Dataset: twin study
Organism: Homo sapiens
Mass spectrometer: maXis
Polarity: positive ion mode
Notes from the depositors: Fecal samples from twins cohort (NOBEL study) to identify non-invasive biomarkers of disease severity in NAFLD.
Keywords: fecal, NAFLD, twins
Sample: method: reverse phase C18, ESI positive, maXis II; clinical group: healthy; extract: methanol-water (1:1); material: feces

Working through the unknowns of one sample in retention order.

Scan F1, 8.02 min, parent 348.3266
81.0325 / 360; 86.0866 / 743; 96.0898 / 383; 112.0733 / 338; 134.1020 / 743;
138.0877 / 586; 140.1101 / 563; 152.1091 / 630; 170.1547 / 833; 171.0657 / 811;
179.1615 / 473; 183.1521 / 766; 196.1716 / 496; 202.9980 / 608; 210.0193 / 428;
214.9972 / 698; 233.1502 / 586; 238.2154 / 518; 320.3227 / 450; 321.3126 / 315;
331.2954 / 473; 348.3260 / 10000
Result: Tentative composition C23H42NO+.

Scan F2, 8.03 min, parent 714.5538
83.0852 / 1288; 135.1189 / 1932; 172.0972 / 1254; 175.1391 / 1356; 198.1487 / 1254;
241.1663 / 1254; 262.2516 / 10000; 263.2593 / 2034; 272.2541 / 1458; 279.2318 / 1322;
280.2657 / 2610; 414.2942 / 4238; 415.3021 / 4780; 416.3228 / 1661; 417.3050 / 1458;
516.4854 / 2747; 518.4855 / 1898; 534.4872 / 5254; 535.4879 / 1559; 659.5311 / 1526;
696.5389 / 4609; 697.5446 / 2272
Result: Tentative composition C40H76NO9+.

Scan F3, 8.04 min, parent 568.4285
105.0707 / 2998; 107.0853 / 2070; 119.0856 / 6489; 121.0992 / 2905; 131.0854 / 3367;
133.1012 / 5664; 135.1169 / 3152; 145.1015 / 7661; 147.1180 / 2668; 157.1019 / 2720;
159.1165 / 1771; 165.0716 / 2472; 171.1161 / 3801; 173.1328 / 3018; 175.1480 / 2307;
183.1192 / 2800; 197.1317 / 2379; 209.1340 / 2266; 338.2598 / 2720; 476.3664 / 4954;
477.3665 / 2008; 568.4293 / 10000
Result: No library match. No confident formula. Precursor loses C3H9NO2 to 477.3665. Fragments with one fitting formula: 173.1328 C13H17+, 171.1161 C13H15+, 159.1165 C12H15+, 157.1019 C12H13+, 145.1015 C11H13+, 135.1169 C10H15+, 133.1012 C10H13+, 131.0854 C10H11+, 119.0856 C9H11+, 107.0853 C8H11+.

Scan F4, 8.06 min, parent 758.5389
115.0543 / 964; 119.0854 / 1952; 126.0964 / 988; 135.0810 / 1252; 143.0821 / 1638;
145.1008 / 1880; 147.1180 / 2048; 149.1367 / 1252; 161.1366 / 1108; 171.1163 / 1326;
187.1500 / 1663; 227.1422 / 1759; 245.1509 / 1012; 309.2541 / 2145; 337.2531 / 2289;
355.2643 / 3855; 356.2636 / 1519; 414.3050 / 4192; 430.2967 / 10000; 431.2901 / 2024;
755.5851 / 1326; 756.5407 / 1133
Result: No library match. No confident formula. Fragments with one fitting formula: 171.1163 C13H15+, 145.1008 C11H13+, 135.0810 C9H11O+, 119.0854 C9H11+, 115.0543 C9H7+.

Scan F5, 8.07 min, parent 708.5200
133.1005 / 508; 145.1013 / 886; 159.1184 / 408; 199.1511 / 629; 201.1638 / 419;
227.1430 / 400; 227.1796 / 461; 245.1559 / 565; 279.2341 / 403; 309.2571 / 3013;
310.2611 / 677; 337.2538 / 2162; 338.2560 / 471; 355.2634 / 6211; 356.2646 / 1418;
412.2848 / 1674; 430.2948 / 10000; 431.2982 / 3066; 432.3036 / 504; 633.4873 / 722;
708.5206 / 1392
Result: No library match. No confident formula. Fragments with one fitting formula: 145.1013 C11H13+, 133.1005 C10H13+.

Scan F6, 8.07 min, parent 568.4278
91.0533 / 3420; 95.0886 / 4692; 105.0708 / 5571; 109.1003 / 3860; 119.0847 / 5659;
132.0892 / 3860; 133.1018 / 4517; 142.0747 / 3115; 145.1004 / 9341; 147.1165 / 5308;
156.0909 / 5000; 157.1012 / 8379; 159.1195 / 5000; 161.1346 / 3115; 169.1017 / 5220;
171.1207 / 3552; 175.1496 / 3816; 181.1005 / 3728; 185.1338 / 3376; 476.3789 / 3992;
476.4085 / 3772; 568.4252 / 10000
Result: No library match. No confident formula. Fragments with one fitting formula: 169.1017 C13H13+, 157.1012 C12H13+, 147.1165 C11H15+, 133.1018 C10H13+.

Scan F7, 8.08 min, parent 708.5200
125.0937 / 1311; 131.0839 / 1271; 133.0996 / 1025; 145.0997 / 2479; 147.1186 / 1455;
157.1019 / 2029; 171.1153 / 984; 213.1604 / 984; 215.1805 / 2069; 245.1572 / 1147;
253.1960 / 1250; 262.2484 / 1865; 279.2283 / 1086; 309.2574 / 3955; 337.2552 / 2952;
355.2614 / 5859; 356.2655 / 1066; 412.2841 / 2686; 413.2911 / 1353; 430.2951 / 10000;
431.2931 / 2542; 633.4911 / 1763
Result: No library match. No confident formula. Fragments with one fitting formula: 157.1019 C12H13+.

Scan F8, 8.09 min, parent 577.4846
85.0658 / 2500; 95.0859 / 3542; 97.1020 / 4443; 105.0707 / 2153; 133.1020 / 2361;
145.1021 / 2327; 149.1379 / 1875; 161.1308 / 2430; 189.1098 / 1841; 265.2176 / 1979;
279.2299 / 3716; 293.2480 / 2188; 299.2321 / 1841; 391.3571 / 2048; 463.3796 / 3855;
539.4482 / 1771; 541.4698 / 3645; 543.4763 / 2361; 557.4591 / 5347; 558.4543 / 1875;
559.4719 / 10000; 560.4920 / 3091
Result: Composition C36H65O5+; not identified further. This scan alone may not settle the call.

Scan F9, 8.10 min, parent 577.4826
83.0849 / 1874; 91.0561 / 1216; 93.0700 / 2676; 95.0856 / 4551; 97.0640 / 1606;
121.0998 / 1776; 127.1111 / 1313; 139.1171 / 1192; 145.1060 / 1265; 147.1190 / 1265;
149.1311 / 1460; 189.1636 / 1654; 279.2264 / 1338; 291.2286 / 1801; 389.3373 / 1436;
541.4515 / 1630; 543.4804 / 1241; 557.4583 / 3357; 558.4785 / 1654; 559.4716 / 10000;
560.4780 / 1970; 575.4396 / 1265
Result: Composition C36H65O5+; not identified further.

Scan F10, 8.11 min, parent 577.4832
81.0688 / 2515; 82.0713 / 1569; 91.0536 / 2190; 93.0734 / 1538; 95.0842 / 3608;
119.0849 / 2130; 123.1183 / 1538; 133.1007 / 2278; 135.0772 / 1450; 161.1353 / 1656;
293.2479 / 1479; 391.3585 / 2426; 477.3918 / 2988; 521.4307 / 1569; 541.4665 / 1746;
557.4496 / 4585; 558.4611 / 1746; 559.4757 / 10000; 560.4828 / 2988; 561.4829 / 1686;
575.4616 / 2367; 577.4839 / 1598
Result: Tentative composition C36H65O5+.

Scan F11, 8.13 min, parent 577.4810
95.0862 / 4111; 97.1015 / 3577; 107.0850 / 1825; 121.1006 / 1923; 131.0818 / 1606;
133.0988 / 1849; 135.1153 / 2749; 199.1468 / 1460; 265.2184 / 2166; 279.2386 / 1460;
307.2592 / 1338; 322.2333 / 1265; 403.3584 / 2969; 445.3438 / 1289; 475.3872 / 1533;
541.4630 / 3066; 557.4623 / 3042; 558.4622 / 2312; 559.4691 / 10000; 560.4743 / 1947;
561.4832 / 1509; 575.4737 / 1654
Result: Tentative composition C36H65O5+. This scan alone may not settle the call.

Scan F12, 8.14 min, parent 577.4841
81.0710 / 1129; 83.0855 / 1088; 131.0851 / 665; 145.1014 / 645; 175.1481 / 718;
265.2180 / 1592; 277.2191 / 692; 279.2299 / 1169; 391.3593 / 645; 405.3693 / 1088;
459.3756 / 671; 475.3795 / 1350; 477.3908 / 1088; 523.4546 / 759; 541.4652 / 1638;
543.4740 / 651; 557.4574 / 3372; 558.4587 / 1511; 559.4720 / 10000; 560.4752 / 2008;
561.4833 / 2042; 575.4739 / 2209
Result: Composition C36H65O5+; not identified further. This scan alone may not settle the call.

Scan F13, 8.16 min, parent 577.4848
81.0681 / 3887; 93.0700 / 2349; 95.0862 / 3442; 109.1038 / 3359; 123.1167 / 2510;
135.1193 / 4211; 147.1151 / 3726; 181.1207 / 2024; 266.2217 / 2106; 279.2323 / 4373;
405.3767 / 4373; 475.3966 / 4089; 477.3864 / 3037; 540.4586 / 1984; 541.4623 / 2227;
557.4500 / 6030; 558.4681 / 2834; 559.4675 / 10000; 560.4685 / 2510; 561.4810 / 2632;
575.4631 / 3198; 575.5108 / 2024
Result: Tentative composition C36H65O5+. This scan alone may not settle the call.

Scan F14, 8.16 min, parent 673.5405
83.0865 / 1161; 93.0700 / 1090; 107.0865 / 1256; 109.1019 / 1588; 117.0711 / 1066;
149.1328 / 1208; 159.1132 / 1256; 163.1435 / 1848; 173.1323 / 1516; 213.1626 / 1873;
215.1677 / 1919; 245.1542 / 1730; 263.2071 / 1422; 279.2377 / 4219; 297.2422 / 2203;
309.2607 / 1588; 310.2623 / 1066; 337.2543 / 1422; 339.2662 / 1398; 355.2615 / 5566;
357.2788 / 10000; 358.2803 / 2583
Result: Likely CCCCCCCCC=CCCCCCCCC(=O)OC1CCC2(C)C(C1)CC(O)C1C2CC(O)C2(C)C(C(C)CCC(=O)O)CCC12 or a close isomer (C42H72O6, [M+H]+).

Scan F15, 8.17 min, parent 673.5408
81.0709 / 1202 C6H9+; 119.0843 / 835; 131.0879 / 662; 133.1000 / 662; 135.1175 / 828 C10H15+;
145.1004 / 1162 C11H13+; 149.1315 / 842 C11H17+; 159.1152 / 848; 161.1346 / 855; 213.1651 / 862;
227.1363 / 674; 245.1541 / 1155 C16H21O2+; 279.2271 / 889; 283.2711 / 708; 309.2607 / 1664;
337.2534 / 2578 C24H33O+; 355.2648 / 10000 C24H35O2+; 356.2697 / 2678; 357.2765 / 1550; 373.2741 / 2332 C24H37O3+;
374.2765 / 1002; 671.4870 / 842
Result: Ion C42H73O6+, likely [M+H]+ of C42H72O6; structure open. Likely class: Steroids and steroid derivatives. This scan alone may not settle the call.
Structure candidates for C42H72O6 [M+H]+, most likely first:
- CCCCCCC(O)CCCCCCCCCCC(=O)OC1CCC2(C)C(CCC3C2CC(=O)C2(C)C(C(C)CCC(=O)O)CCC32)C1 (in silico), p=5%
- CCCCCCCCC=CCCCCCCCC(=O)OC1CCC2(C)C(C1)CC(O)C1C2CC(O)C2(C)C(C(C)CCC(=O)O)CCC12, p=3%
- CCCCCCC(O)CCCCCCCCCCC(=O)OC1CCC2(C)C(C1)C(=O)CC1C2CCC2(C)C(C(C)CCC(=O)O)CCC12 (in silico), p=3%
- not listed, p=89%

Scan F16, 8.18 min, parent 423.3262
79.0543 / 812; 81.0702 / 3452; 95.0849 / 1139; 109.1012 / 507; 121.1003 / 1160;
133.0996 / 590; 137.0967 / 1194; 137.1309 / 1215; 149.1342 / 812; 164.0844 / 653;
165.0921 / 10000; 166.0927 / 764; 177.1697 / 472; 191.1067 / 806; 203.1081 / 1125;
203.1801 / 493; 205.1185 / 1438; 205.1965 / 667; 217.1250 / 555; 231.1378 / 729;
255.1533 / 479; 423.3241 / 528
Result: Composition C29H43O2+; not identified further. This scan alone may not settle the call.

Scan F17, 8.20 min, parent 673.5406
95.0854 / 519 C7H11+; 145.1007 / 1619 C11H13+; 147.1170 / 1059 C11H15+; 149.1320 / 674 C11H17+; 159.1152 / 784;
161.1331 / 617 C12H17+; 199.1493 / 931; 213.1652 / 590; 215.1818 / 825; 227.1433 / 801 C16H19O+;
245.1528 / 1323 C16H21O2+; 283.2614 / 1102; 309.2560 / 2024; 319.2426 / 516 C24H31+; 337.2546 / 1807;
338.2545 / 647; 355.2643 / 10000 C24H35O2+; 356.2665 / 2312; 357.2761 / 872; 373.2733 / 3223 C24H37O3+;
374.2742 / 630; 670.5424 / 583
Result: Ion C42H73O6+, likely [M+H]+ of C42H72O6; structure open. Likely class: Steroids and steroid derivatives. This scan alone may not settle the call.
Structure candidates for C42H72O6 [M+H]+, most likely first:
- CCCCCCC(O)CCCCCCCCCCC(=O)OC1CCC2(C)C(CCC3C2CC(=O)C2(C)C(C(C)CCC(=O)O)CCC32)C1 (in silico), p=5%
- CCCCCCCCC=CCCCCCCCC(=O)OC1CCC2(C)C(C1)CC(O)C1C2CC(O)C2(C)C(C(C)CCC(=O)O)CCC12, p=3%
- CCCCCCC(O)CCCCCCCCCCC(=O)OC1CCC2(C)C(C1)C(=O)CC1C2CCC2(C)C(C(C)CCC(=O)O)CCC12 (in silico), p=3%
- not listed, p=89%

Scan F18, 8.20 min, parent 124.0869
83.0609 / 615 C4H7N2+ (loss of C2H3N); 105.0697 / 516; 124.0876 / 10000 precursor
Result: Composition C6H10N3+; not identified further. This scan alone may not settle the call.

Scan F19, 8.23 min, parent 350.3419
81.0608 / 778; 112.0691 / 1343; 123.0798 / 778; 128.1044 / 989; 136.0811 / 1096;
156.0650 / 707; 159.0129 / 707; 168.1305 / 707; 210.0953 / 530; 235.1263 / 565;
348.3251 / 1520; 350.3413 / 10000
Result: Tentative composition C23H44NO+. This scan alone may not settle the call.

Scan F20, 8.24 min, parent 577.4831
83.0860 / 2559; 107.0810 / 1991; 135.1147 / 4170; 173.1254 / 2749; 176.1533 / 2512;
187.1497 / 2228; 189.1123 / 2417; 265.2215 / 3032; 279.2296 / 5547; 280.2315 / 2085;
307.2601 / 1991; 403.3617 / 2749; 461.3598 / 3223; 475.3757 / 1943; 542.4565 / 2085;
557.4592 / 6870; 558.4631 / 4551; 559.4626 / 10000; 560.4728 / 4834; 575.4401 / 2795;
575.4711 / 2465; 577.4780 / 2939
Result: Composition C36H65O5+; not identified further. This scan alone may not settle the call. Much of the strong signal is not assigned to this ion.

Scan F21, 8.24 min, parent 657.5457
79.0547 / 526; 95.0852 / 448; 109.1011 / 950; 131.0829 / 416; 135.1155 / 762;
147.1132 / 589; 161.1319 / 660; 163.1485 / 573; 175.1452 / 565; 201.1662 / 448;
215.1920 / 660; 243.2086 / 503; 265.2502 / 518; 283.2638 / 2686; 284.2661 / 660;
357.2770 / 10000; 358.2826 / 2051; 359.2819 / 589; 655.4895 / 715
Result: Composition C42H73O5+; not identified further. This scan alone may not settle the call.

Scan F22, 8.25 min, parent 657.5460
81.0696 / 615 C6H9+; 95.0804 / 591; 107.0844 / 650; 121.1011 / 515 C9H13+; 131.0855 / 662 C10H11+;
135.1162 / 445 C10H15+; 145.1023 / 410; 147.1197 / 509; 161.1323 / 1071 C12H17+; 201.1623 / 1317;
215.1781 / 948; 247.2435 / 574; 261.1866 / 1130; 265.2532 / 474 C18H33O+; 283.2628 / 2512 C18H35O2+;
339.2692 / 586 C24H35O+; 357.2792 / 10000 C24H37O2+; 358.2814 / 2542; 359.2865 / 726
Result: Ion C42H73O5+, likely [M+H]+ of C42H72O5; structure open. Likely class: Steroids and steroid derivatives.
Structure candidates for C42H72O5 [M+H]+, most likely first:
- CCCCCCCCC=CCCCCCCCC(=O)OC1CCC2(C)C(CCC3C2CC(O)C2(C)C(C(C)CCC(=O)O)CCC32)C1, p=30%
- CCCCCCCCC=CCCCCCCCC(=O)OC1CCC2(C)C(C1)CC(O)C1C2CCC2(C)C(C(C)CCC(=O)O)CCC12 (in silico), p=7%
- not listed, p=63%
